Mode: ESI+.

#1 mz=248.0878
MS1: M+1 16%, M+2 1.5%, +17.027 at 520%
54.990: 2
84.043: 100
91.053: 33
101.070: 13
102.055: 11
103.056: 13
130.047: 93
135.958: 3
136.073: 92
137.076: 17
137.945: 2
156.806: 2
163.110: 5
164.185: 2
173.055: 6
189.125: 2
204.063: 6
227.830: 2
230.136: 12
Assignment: Tentative composition C13H14NO4+. This ion alone may not settle the call. Eluted at 412 s. CE 20.

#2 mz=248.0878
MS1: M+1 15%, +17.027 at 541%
56.056: 21
84.044: 88 C4H6NO+
91.053: 50 C7H7+
101.070: 24
101.970: 14
102.053: 9 C4H8NO2+
107.085: 9 C8H11+
121.890: 3
129.069: 12 C10H9+
130.048: 100 C5H8NO3+
131.051: 14
136.073: 76
173.107: 14
188.104: 12
206.021: 3
209.119: 3
Assignment: [M+H-H2O]+ of C13H15NO5; a weak lead is N-Phenylacetylglutamic acid, O=C(O)CCC(NC(=O)Cc1ccccc1)C(=O)O or something close to it. Likely class: Carboxylic acids and derivatives. Eluted at 413 s. CE 20.
Possible structures for C13H15NO5 [M+H-H2O]+ (probability): N-Phenylacetylglutamic acid, O=C(O)CCC(NC(=O)Cc1ccccc1)C(=O)O: 0.43; something else: 0.57

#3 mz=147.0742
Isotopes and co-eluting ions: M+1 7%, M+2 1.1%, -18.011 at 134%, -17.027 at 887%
40.025: 43
41.038: 58 C3H5+
41.044: 30
44.048: 37 C2H6N+
51.021: 27 C4H3+
56.048: 51 C3H6N+
56.066: 7
65.038: 67
72.901: 7
84.044: 100 C4H6NO+
90.076: 7
91.052: 49
99.935: 7
107.063: 22
130.046: 21
Assignment: Tentative composition C5H11N2O3+. Likely class: Carboxylic acids and derivatives. Eluted at 413 s. CE 20.
Possible structures (probability): Glutamine, NC(=O)CCC(N)C(=O)O as [M+H]+: 0.13; Pyroglutamic acid, O=C1CCC(C(=O)O)N1 as [M+NH4]+: 0.05; something else: 0.82

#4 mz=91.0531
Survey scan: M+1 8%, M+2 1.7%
41.040: 29 C3H5+
50.014: 9
51.019: 8
53.001: 8
54.009: 12
63.021: 12 C5H3+
65.038: 100 C5H5+
65.076: 4
91.052: 43
Assignment: Composition C7H7+; not identified further. A better scan would help confirm this. Eluted at 413 s. CE 20.

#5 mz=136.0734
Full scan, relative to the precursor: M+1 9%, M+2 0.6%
53.038: 73 C4H5+
65.037: 100 C5H5+
77.073: 12
91.057: 63
100.994: 12
107.951: 12
120.039: 12
Assignment: Composition C8H10NO+; not identified further. A better scan would help confirm this. Eluted at 414 s. CE 20.

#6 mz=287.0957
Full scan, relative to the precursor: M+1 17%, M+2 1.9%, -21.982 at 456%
86.095: 13 C5H12N+
87.075: 2
103.998: 2
115.085: 12 C5H11N2O+
123.050: 23
136.913: 2
142.032: 10
144.100: 12 C7H14NO2+
145.104: 10
149.128: 4
151.045: 63 C5H8N2NaO2+
152.049: 3
159.060: 9
169.057: 14 C5H10N2NaO3+
170.058: 10
171.061: 20 C6H12NaO4+
176.140: 11
201.121: 7
213.113: 8
217.942: 2
218.850: 2
248.178: 2
270.068: 35
271.072: 13
287.095: 100
Assignment: [M+Na]+ of C13H16N2O4: Phenylacetylglutamine, NC(=O)CCC(NC(=O)Cc1ccccc1)C(=O)O, or an isomer much like it. Likely class: Carboxylic acids and derivatives. A better scan would help confirm this. Eluted at 413 s. CE 20.
Possible structures for C13H16N2O4 [M+Na]+ (probability): Phenylacetylglutamine, NC(=O)CCC(NC(=O)Cc1ccccc1)C(=O)O: 0.39; something else: 0.61

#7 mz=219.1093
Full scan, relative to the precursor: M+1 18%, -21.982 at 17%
40.930: 3
41.039: 28 C3H5+
43.016: 32 C2H3O+
54.008: 21
56.048: 56 C3H6N+
57.033: 20 C3H5O+
59.048: 15 C3H7O+
66.041: 10
77.039: 13 C6H5+
82.016: 3
82.027: 20 C4H4NO+
84.043: 100 C4H6NO+
85.046: 18
91.052: 71 C7H7+
91.872: 3
96.890: 3
106.874: 3
109.100: 12 C8H13+
112.858: 3
126.044: 13
130.062: 14
131.070: 33
132.044: 23 C8H6NO+
136.072: 16
136.094: 9
141.069: 15 C11H9+
145.078: 9
175.082: 27
Assignment: Likely formula C12H14N2O2 ([M+H]+, ion C12H15N2O2+). A better scan would help confirm this. Eluted at 413 s. CE 20.

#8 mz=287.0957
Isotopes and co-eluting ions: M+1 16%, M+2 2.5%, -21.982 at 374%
43.017: 8 C2H3O+
68.018: 1
72.079: 3 C4H10N+
99.970: 1
105.055: 6 C4H9O3+
123.051: 21 C4H8N2NaO+
138.037: 6
140.070: 9 C7H10NO2+
146.058: 9
151.046: 16 C5H8N2NaO2+
152.032: 16
160.041: 7
169.055: 13
182.799: 1
242.077: 20 C12H13NNaO3+
242.174: 7
243.123: 6
270.070: 6 C13H13NNaO4+
270.141: 10
271.102: 6
277.813: 1
287.095: 100
Assignment: [M+Na]+ of C13H16N2O4: Phenylacetylglutamine, NC(=O)CCC(NC(=O)Cc1ccccc1)C(=O)O, or an isomer much like it. Likely class: Carboxylic acids and derivatives. A better scan would help confirm this. Eluted at 412 s. CE 20.
Possible structures for C13H16N2O4 [M+Na]+ (probability): Phenylacetylglutamine, NC(=O)CCC(NC(=O)Cc1ccccc1)C(=O)O: 0.39; something else: 0.61

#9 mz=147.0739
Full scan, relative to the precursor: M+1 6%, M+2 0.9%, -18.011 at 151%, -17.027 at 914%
41.039: 16 C3H5+
56.049: 100 C3H6N+
67.974: 3
84.043: 65 C4H6NO+
87.020: 3
93.123: 10
116.055: 17
Assignment: Likely Glutamine, NC(=O)CCC(N)C(=O)O (C5H10N2O3, [M+H]+). Likely class: Carboxylic acids and derivatives. Eluted at 414 s. CE 20.
Possible structures for C5H10N2O3 [M+H]+ (probability): Glutamine, NC(=O)CCC(N)C(=O)O: 0.87; something else: 0.13

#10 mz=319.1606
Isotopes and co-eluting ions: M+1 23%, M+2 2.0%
43.018: 5 C2H3O+
45.034: 5 C2H5O+
55.053: 5 C4H7+
57.032: 5 C3H5O+
58.064: 4
60.080: 53 C3H10N+
69.069: 5 C5H9+
81.069: 7 C6H9+
85.028: 50 C4H5O2+
103.052: 5
114.837: 4
115.052: 5 C9H7+
120.078: 6
130.063: 100 C9H8N+
131.067: 16
139.110: 5 C9H15O+
139.996: 5
141.052: 4
144.063: 4
144.101: 11 C7H14NO2+
158.058: 5 C10H8NO+
176.068: 20 C10H10NO2+
177.137: 6 C11H17N2+
193.122: 4
241.142: 7 C13H21O4+
260.088: 20 C14H14NO4+
275.134: 4
319.160: 78
Assignment: Tentatively C[N+](C)(C)CC(CC(=O)[O-])OC(=O)Cc1c[nH]c2ccccc12 (C17H22N2O4, [M+H]+). Eluted at 414 s. CE 20.
Possible structures for C17H22N2O4 [M+H]+ (probability): C[N+](C)(C)CC(CC(=O)[O-])OC(=O)Cc1c[nH]c2ccccc12: 0.50; C[N+](C)(C)CC(CC(=O)[O-])OC(=O)Cn1ccc2ccccc21 (in silico): 0.03; something else: 0.47

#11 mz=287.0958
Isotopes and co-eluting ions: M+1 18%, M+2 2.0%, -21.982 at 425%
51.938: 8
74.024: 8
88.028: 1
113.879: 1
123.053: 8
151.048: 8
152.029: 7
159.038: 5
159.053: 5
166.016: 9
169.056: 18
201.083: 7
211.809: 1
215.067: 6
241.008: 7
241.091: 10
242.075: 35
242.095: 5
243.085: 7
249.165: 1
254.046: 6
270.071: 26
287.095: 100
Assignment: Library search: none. Formula: undetermined. Neutral losses: NH3 to 270.071, CH3NO to 242.075, CH2O2 to 241.091. Small ions: 74.024 C2H4NO2+. Eluted at 413 s. CE 20.

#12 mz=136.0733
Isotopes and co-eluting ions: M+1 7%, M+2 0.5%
42.035: 100 C2H4N+
58.028: 17 C2H4NO+
88.999: 10
91.053: 74 C7H7+
Assignment: Composition C8H10NO+; not identified further. A better scan would help confirm this. Eluted at 414 s. CE 20.

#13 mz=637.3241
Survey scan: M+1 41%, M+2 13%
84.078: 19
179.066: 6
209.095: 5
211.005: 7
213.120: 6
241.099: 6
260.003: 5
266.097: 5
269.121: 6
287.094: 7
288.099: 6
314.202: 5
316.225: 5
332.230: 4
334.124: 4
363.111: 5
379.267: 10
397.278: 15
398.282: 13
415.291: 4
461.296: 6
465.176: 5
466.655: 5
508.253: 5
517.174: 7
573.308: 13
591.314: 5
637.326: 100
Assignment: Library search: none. Formula: undetermined. Neutral losses: CH2O2 + H2O to 573.308, C6H8O6 to 461.296. Eluted at 412 s. CE 20.

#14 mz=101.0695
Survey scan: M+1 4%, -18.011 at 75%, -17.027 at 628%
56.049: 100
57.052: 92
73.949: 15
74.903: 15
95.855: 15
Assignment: Composition C4H9N2O+; not identified further. A better scan would help confirm this. Some main peaks are unassigned, so the spectrum may be mixed. Eluted at 413 s. CE 20.

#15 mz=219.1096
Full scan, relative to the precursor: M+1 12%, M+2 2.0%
41.043: 18
55.053: 13 C4H7+
56.049: 57 C3H6N+
58.063: 16 C3H8N+
65.038: 53 C5H5+
68.965: 3
70.010: 3
84.043: 100 C4H6NO+
91.053: 45 C7H7+
101.068: 13
118.987: 3
134.079: 16
136.037: 18 C7H6NO2+
136.073: 26 C8H10NO+
136.083: 12
148.073: 20
157.945: 3
158.059: 22 C10H8NO+
160.189: 3
163.139: 15
171.116: 14
192.101: 3
193.129: 3
193.831: 3
202.094: 13
Assignment: Likely formula C12H14N2O2 ([M+H]+, ion C12H15N2O2+). A better scan would help confirm this. Eluted at 413 s. CE 20.

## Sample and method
Organism: Homo sapiens
Instrument: Bruker TIMS tof MS
Sample: material: urine; extract: untreated raw urine; factor: Metabolite peak Area; chromatography: Reversed phase; Bruker Intensity Solo 1.8 C18-2 (2.1 × 100 mm 1.8 μm 90 Å); sample source: Urine
Study: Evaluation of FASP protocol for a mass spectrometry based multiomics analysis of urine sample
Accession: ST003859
